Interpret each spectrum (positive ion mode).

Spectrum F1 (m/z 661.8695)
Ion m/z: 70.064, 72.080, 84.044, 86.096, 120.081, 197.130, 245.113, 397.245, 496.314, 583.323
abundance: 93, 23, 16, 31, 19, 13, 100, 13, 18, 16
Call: Small ions: 120.081 C8H10N+, 86.096 C5H12N+, 84.044 C4H6NO+, 70.064 C4H8N+. Often a marker: 120.081 (phenylalanine immonium), 86.096 (leucine or isoleucine immonium), 84.044 (glutamate or glutamine fragment); isomers are possible. Elutes at 10.3 min.

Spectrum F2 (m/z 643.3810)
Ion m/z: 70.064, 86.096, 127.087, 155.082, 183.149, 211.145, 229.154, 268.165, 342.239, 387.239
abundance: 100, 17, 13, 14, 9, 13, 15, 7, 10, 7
label: C4H8N+, C5H12N+, C6H11N2O+, C7H11N2O2+, C10H19N2O+, C11H19N2O2+, -, C13H22N3O3+, C17H32N3O4+, -
Call: Tentatively CCC(C)C(NC(=O)C1CCCN1C(=O)C(Cc1ccccc1)NC(=O)C1CCCN1C(=O)CN)C(=O)NC(CC(C)C)C(=O)O or a related isomer (C33H50N6O7, [M+H]+). Elutes at 10.2 min.
Possible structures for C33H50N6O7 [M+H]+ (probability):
- CCC(C)C(NC(=O)C1CCCN1C(=O)C(Cc1ccccc1)NC(=O)C1CCCN1C(=O)CN)C(=O)NC(CC(C)C)C(=O)O (0.19)
- CCC(C)C(NC(=O)C(NC(=O)C1CCCN1C(=O)C(Cc1ccccc1)NC(=O)C1CCCN1C(=O)CN)C(C)CC)C(=O)O (0.12)
- not listed (0.69)

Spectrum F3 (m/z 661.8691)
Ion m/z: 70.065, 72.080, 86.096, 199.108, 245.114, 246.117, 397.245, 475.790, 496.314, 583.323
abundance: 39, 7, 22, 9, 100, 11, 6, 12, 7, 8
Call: Small ions: 86.096 C5H12N+, 72.080 C4H10N+, 70.065 C4H8N+. Often a marker: 86.096 (leucine or isoleucine immonium), 70.065 (proline immonium); isomers are possible. Elutes at 10.3 min.

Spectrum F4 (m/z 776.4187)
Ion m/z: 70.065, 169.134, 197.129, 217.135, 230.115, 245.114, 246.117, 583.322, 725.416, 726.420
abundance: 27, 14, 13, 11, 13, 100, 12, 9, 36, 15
label: C4H8N+, C9H17N2O+, C10H17N2O2+, C13H17N2O+, C10H12N7+, -, -, -, -, -
Call: Ion formula probably C37H58N7O11+. Elutes at 10.2 min.

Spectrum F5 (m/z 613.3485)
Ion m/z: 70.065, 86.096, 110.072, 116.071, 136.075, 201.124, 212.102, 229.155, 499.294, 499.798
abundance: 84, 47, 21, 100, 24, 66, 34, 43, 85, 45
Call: Small ions: 116.071 C5H10NO2+, 86.096 C5H12N+, 70.065 C4H8N+. Often a marker: 86.096 (leucine or isoleucine immonium), 70.065 (proline immonium); isomers are possible. Elutes at 10.2 min.

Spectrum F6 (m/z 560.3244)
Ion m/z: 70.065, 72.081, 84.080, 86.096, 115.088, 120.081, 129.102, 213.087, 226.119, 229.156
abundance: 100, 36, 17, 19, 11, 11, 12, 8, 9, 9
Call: Small ions: 129.102 C6H13N2O+, 120.081 C8H10N+, 86.096 C5H12N+, 84.080 C5H10N+, 72.081 C4H10N+, 70.065 C4H8N+. Often a marker: 86.096 (leucine or isoleucine immonium), 84.080 (lysine or pipecolate immonium), 70.065 (proline immonium); isomers are possible. Elutes at 10.2 min.

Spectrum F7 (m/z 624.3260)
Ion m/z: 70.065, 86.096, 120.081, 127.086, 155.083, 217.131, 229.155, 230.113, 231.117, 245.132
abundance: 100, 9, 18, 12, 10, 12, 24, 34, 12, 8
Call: Small ions: 120.081 C8H10N+, 70.065 C4H8N+. Often a marker: 120.081 (phenylalanine immonium), 70.065 (proline immonium); isomers are possible. Elutes at 10.3 min.

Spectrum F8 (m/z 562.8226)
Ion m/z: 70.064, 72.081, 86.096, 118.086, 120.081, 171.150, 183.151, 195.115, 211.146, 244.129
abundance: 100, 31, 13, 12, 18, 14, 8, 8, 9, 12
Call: Small ions: 171.150 C9H19N2O+, 120.081 C8H10N+, 118.086 C5H12NO2+, 86.096 C5H12N+, 72.081 C4H10N+, 70.064 C4H8N+. Often a marker: 120.081 (phenylalanine immonium), 70.064 (proline immonium); isomers are possible. Elutes at 10.2 min.

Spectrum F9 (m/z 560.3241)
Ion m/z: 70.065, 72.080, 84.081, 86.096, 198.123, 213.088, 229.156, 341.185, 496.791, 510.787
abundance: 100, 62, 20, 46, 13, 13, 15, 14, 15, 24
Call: Small ions: 86.096 C5H12N+, 84.081 C5H10N+, 70.065 C4H8N+. Often a marker: 86.096 (leucine or isoleucine immonium), 84.081 (lysine or pipecolate immonium), 70.065 (proline immonium); isomers are possible. Elutes at 10.2 min.

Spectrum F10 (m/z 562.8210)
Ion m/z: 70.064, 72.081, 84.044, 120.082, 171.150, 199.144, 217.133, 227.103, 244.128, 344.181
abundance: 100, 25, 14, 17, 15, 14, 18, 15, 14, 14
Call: Small ions: 171.150 C9H19N2O+, 84.044 C4H6NO+, 72.081 C4H10N+. Elutes at 10.2 min.

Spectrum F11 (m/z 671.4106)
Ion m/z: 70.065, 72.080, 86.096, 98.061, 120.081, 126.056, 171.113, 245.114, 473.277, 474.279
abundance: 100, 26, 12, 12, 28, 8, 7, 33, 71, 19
label: C4H8N+, C4H10N+, C5H12N+, -, C8H10N+, C6H8NO2+, C8H15N2O2+, -, C25H37N4O5+, -
Call: Ion formula probably C35H55N6O7+. Elutes at 10.3 min.
Possible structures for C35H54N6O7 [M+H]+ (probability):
- CC(C)CC(NC(=O)C(Cc1ccccc1)NC(=O)C1CCCN1C(=O)C1CCCN1C(=O)C(NC(=O)C(N)C(C)C)C(C)C)C(=O)O (0.13)
- not listed (0.87)

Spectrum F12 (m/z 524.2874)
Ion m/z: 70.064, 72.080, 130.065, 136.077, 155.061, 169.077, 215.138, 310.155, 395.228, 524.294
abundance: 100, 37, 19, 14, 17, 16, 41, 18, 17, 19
label: C4H8N+, C4H10N+, C9H8N+, -, C10H7N2+, -, -, C18H20N3O2+, C19H31N4O5+, -
Call: Ion formula probably C28H38N5O5+. Elutes at 10.2 min.

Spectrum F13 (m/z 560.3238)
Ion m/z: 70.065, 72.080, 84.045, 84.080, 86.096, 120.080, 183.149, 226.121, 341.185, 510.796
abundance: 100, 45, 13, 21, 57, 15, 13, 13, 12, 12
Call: Small ions: 86.096 C5H12N+, 84.080 C5H10N+, 84.045 C4H6NO+, 70.065 C4H8N+. Often a marker: 86.096 (leucine or isoleucine immonium), 84.080 (lysine or pipecolate immonium), 70.065 (proline immonium); isomers are possible. Elutes at 10.2 min.

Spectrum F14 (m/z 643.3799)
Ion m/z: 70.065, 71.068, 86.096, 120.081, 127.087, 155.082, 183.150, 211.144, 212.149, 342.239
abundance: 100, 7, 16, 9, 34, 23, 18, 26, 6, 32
label: C4H8N+, -, C5H12N+, C8H10N+, C6H11N2O+, C7H11N2O2+, C10H19N2O+, C11H19N2O2+, -, C17H32N3O4+
Call: Tentatively CCC(C)C(NC(=O)C1CCCN1C(=O)C(Cc1ccccc1)NC(=O)C1CCCN1C(=O)CN)C(=O)NC(CC(C)C)C(=O)O or a related isomer (C33H50N6O7, [M+H]+). Elutes at 10.3 min.
Possible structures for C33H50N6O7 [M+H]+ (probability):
- CCC(C)C(NC(=O)C(NC(=O)C1CCCN1C(=O)C(Cc1ccccc1)NC(=O)C1CCCN1C(=O)CN)C(C)CC)C(=O)O (0.20)
- CCC(C)C(NC(=O)C1CCCN1C(=O)C(Cc1ccccc1)NC(=O)C1CCCN1C(=O)CN)C(=O)NC(CC(C)C)C(=O)O (0.08)
- not listed (0.72)

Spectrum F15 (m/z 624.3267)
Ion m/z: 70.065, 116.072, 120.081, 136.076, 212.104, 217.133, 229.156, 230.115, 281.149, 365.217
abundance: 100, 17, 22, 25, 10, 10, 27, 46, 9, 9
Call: Small ions: 136.076 C8H10NO+, 120.081 C8H10N+, 70.065 C4H8N+. Often a marker: 136.076 (tyrosine immonium), 120.081 (phenylalanine immonium), 70.065 (proline immonium); isomers are possible. Elutes at 10.2 min.

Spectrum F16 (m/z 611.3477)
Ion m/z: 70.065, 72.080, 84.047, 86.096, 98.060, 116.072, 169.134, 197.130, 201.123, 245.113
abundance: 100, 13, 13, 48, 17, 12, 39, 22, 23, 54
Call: Small ions: 169.134 C9H17N2O+, 98.060 C5H8NO+, 86.096 C5H12N+, 70.065 C4H8N+. Often a marker: 86.096 (leucine or isoleucine immonium), 70.065 (proline immonium); isomers are possible. Elutes at 10.3 min.

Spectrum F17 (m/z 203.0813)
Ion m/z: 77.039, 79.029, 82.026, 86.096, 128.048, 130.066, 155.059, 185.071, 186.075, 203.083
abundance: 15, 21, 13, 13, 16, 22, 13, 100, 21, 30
label: C6H5+, C4H3N2+, -, -, -, C9H8N+, -, C11H9N2O+, -, precursor
Call: Tentatively Vasicinone, O=c1c2ccccc2nc2n1CCC2O (C11H10N2O2, [M+H]+). Class: Diazanaphthalenes. Elutes at 10.3 min.
Possible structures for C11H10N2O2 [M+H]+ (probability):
- Vasicinone, O=c1c2ccccc2nc2n1CCC2O (0.61)
- not listed (0.39)

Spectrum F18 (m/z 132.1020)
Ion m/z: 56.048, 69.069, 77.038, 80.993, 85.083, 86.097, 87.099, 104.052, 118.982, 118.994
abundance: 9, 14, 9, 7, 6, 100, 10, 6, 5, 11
label: -, C5H9+, -, -, -, C5H12N+, -, -, -, -
Call: C6H14NO2+; most likely C6H13NO2 as [M+H]+. No structure assigned. This scan alone may not settle the call. Elutes at 10.3 min.
Possible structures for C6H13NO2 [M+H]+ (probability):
- Isoleucine, CCC(C)C(N)C(=O)O (0.26)
- Leucine, CC(C)CC(N)C(=O)O (0.07)
- Norleucine, CCCCC(N)C(=O)O (0.06)
- not listed (0.61)

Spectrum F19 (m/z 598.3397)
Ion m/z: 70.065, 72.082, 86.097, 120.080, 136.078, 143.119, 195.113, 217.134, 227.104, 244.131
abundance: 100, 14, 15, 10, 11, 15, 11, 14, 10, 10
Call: Small ions: 86.097 C5H12N+, 72.082 C4H10N+, 70.065 C4H8N+. Often a marker: 86.097 (leucine or isoleucine immonium), 70.065 (proline immonium); isomers are possible. Elutes at 10.3 min.

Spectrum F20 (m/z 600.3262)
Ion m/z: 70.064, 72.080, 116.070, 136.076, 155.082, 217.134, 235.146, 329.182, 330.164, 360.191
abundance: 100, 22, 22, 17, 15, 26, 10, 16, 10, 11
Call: Small ions: 155.082 C7H11N2O2+, 136.076 C8H10NO+, 72.080 C4H10N+, 70.064 C4H8N+. Often a marker: 136.076 (tyrosine immonium), 70.064 (proline immonium); isomers are possible. Elutes at 10.2 min.

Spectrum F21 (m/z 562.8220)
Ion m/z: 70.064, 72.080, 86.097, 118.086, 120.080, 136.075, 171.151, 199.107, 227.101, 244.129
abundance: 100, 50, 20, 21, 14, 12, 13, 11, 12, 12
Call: Small ions: 120.080 C8H10N+, 118.086 C5H12NO2+, 86.097 C5H12N+, 72.080 C4H10N+, 70.064 C4H8N+. Often a marker: 86.097 (leucine or isoleucine immonium), 70.064 (proline immonium); isomers are possible. Elutes at 10.3 min.

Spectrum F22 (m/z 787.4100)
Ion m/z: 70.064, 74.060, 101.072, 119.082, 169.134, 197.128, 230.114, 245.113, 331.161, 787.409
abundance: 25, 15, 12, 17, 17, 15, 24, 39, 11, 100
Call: Small ions: 169.134 C9H17N2O+, 119.082 C4H11N2O2+, 74.060 C3H8NO+, 70.064 C4H8N+. Often a marker: 70.064 (proline immonium); isomers are possible. Elutes at 10.2 min.

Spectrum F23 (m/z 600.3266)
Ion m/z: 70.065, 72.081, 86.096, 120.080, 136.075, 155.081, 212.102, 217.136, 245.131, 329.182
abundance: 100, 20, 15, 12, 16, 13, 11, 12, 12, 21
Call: Small ions: 86.096 C5H12N+, 72.081 C4H10N+, 70.065 C4H8N+. Often a marker: 70.065 (proline immonium); isomers are possible. Elutes at 10.2 min.

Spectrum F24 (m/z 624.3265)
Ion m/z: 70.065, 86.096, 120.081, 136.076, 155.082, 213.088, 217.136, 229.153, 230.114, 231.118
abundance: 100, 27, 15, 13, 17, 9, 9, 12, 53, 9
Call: Small ions: 155.082 C7H11N2O2+, 120.081 C8H10N+, 86.096 C5H12N+, 70.065 C4H8N+. Often a marker: 120.081 (phenylalanine immonium), 86.096 (leucine or isoleucine immonium), 70.065 (proline immonium); isomers are possible. Elutes at 10.2 min.

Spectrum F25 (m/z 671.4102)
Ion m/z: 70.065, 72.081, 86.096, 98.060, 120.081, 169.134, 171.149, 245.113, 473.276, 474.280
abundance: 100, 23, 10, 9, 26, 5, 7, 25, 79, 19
label: C4H8N+, C4H10N+, C5H12N+, C5H8NO+, C8H10N+, C9H17N2O+, C9H19N2O+, C10H17N2O5+, C25H37N4O5+, -
Call: Ion formula probably C35H55N6O7+. Elutes at 10.3 min.
Possible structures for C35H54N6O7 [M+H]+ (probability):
- CC(C)CC(NC(=O)C(Cc1ccccc1)NC(=O)C1CCCN1C(=O)C1CCCN1C(=O)C(NC(=O)C(N)C(C)C)C(C)C)C(=O)O (0.13)
- not listed (0.87)

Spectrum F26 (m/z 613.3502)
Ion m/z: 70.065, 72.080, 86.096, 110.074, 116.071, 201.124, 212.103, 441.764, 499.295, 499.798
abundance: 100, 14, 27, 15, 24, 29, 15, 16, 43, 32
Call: Small ions: 116.071 C5H10NO2+, 86.096 C5H12N+, 72.080 C4H10N+, 70.065 C4H8N+. Often a marker: 86.096 (leucine or isoleucine immonium), 70.065 (proline immonium); isomers are possible. Elutes at 10.2 min.

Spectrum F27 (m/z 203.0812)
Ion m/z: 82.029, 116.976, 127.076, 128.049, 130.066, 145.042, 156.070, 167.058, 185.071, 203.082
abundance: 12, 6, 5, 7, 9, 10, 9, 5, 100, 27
label: C4H4NO+, -, -, C9H6N+, -, -, -, -, C11H9N2O+, precursor
Call: Tentatively Vasicinone, O=c1c2ccccc2nc2n1CCC2O (C11H10N2O2, [M+H]+). Class: Diazanaphthalenes. Elutes at 10.3 min.
Possible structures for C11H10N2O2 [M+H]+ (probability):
- Vasicinone, O=c1c2ccccc2nc2n1CCC2O (0.60)
- not listed (0.40)

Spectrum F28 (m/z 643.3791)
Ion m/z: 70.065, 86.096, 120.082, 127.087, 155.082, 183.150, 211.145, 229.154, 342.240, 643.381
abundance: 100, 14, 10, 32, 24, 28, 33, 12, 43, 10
label: C4H8N+, C5H12N+, C8H10N+, C6H11N2O+, C7H11N2O2+, C10H19N2O+, C11H19N2O2+, C11H21N2O3+, C17H32N3O4+, precursor
Call: Tentatively CCC(C)C(NC(=O)C1CCCN1C(=O)C(Cc1ccccc1)NC(=O)C1CCCN1C(=O)CN)C(=O)NC(CC(C)C)C(=O)O or a related isomer (C33H50N6O7, [M+H]+). Class: Polypeptides. Elutes at 10.3 min.
Possible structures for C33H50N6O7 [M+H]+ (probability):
- CCC(C)C(NC(=O)C(NC(=O)C1CCCN1C(=O)C(Cc1ccccc1)NC(=O)C1CCCN1C(=O)CN)C(C)CC)C(=O)O (0.20)
- CCC(C)C(NC(=O)C1CCCN1C(=O)C(Cc1ccccc1)NC(=O)C1CCCN1C(=O)CN)C(=O)NC(CC(C)C)C(=O)O (0.08)
- not listed (0.72)

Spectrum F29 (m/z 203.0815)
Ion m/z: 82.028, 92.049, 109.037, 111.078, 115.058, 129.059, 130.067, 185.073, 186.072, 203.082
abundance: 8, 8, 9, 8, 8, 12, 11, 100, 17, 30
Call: The ion is C11H11N2O2+. This scan alone may not settle the call. Elutes at 10.3 min.

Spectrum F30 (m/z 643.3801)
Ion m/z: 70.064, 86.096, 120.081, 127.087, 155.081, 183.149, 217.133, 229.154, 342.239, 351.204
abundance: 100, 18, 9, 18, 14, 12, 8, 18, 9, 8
label: C4H8N+, C5H12N+, C8H10N+, C6H11N2O+, C7H11N2O2+, C10H19N2O+, C13H17N2O+, -, C17H32N3O4+, -
Call: Tentatively CCC(C)C(NC(=O)C1CCCN1C(=O)C(Cc1ccccc1)NC(=O)C1CCCN1C(=O)CN)C(=O)NC(CC(C)C)C(=O)O or a related isomer (C33H50N6O7, [M+H]+). Elutes at 10.2 min.
Possible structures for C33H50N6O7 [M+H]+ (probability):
- CCC(C)C(NC(=O)C1CCCN1C(=O)C(Cc1ccccc1)NC(=O)C1CCCN1C(=O)CN)C(=O)NC(CC(C)C)C(=O)O (0.19)
- CCC(C)C(NC(=O)C(NC(=O)C1CCCN1C(=O)C(Cc1ccccc1)NC(=O)C1CCCN1C(=O)CN)C(C)CC)C(=O)O (0.12)
- not listed (0.69)

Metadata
Source: Pseudomonas aeruginosa
Instrument: timsTOF Pro
Method: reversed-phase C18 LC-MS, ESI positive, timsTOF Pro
Strain: isolate ESP058
Medium: LB medium
Material: bacterial cell pellet
Time: grown to OD600 about 2
Extract: methanol
Title: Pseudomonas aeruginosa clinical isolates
